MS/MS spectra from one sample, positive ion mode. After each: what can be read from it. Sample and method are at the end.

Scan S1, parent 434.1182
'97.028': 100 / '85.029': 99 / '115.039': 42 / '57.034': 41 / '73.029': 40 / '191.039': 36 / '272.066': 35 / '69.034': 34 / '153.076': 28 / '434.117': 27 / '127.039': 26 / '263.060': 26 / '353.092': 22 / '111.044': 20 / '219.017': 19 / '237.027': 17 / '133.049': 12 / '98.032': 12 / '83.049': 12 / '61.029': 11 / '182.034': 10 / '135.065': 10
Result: Mass differences fit C6H10O5 to 272.066. Fragments with one fitting formula: 115.039 C5H7O3+, 85.029 C4H5O2+, 57.034 C3H5O+. Ranked ion formulas (unconfirmed): C19H20N3O9+, score 0.33. It comes off at 20 s.

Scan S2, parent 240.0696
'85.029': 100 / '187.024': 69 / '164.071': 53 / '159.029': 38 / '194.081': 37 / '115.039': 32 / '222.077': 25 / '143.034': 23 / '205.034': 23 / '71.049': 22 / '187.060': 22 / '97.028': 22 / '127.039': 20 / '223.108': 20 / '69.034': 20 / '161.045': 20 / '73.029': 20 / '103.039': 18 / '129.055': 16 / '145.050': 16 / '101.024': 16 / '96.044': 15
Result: Mass differences fit H2O + NH3 to 205.034. Best ion formula, uncertain: C7H14NO8+. This scan alone may not settle the call. (p = 0.72). It comes off at 22 s.

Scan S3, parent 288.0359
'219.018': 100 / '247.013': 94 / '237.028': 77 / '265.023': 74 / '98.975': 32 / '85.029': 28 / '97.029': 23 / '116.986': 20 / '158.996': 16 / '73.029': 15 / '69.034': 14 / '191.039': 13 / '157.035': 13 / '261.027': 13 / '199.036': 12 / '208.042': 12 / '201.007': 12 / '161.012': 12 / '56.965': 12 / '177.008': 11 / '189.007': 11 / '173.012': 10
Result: Fragments with one fitting formula: 85.029 C4H5O2+, 73.029 C3H5O2+. It comes off at 18 s.

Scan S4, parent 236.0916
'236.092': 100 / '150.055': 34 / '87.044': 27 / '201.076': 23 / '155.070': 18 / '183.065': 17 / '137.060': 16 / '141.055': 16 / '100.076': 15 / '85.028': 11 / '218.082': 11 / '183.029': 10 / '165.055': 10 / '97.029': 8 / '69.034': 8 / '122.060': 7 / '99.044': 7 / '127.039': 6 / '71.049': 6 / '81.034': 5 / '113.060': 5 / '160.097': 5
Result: Mass differences fit H2O to 218.082. Fragments with one fitting formula: 87.044 C4H7O2+, 85.028 C4H5O2+. It comes off at 25 s.

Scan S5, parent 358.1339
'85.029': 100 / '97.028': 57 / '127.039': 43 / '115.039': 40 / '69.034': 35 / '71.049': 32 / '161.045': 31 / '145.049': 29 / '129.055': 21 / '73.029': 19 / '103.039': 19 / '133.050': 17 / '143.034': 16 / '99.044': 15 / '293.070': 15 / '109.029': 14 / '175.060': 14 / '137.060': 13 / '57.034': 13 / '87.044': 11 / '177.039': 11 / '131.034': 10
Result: Best ion formula, uncertain: C12H24NO11+. This scan alone may not settle the call. (p = 0.52). It comes off at 22 s.

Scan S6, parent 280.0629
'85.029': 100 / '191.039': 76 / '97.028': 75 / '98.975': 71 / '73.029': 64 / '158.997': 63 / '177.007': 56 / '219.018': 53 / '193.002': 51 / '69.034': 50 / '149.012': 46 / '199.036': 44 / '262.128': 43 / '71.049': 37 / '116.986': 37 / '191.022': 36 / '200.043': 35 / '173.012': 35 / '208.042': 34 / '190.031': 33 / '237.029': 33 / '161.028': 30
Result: Fragments with one fitting formula: 85.029 C4H5O2+, 73.029 C3H5O2+. It comes off at 20 s.

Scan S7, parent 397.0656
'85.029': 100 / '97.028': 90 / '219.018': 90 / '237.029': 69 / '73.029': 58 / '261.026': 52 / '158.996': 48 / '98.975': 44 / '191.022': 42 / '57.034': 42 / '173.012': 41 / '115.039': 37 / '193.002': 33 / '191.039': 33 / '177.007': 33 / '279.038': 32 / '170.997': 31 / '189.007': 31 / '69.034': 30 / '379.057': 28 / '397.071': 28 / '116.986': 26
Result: Mass differences fit H2O to 379.057. Fragments with one fitting formula: 85.029 C4H5O2+, 73.029 C3H5O2+, 57.034 C3H5O+. Ranked ion formulas (unconfirmed): C10H23O12P2+, score 0.39. It comes off at 19 s.

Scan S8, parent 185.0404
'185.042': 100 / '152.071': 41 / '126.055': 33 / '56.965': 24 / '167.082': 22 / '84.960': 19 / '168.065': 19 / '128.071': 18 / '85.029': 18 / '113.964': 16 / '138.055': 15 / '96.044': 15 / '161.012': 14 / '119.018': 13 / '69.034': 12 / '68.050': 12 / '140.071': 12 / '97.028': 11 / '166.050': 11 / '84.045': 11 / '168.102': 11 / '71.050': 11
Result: Fragments with one fitting formula: 85.029 C4H5O2+. It comes off at 20 s.

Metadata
Sample origin: Mus musculus
Acquired on: Q Exactive
Preparation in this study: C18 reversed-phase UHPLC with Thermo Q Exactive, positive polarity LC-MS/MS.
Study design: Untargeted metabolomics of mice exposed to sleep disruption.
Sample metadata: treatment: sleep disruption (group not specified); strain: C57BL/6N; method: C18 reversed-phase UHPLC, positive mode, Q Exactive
Project: ONR MouseStudy
Keywords: Sleep disruption
Accession: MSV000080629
